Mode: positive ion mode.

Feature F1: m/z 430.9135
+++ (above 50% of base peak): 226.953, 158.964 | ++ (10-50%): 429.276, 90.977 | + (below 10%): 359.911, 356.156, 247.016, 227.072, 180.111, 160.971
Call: Probably not a sample metabolite as such: salt cluster ion, C6H6O12Na7+. (p = 0.84). Retention 728 s.

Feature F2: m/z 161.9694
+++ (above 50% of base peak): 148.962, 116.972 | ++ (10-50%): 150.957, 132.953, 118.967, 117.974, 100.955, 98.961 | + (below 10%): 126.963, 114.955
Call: Reads as inorganic or metal-containing ion. (p = 0.80). Retention 731 s.

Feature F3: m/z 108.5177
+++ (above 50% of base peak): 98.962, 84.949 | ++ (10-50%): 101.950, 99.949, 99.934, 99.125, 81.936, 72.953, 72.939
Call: Reads as inorganic or metal-containing ion. (p = 0.80). Retention 732 s.

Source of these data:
Sample origin: Mus musculus
Acquired on: impact
Study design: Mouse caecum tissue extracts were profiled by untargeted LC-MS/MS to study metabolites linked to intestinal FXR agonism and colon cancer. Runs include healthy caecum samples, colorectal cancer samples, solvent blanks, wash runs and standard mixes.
Material: caecum tissue
Health: healthy
Extract: methanol-water (1:1)
Method: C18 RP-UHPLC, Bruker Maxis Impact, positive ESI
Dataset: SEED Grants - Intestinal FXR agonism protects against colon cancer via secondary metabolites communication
Tags: SEED Grants, Mouse, GNPS, Metabolomics
Accession: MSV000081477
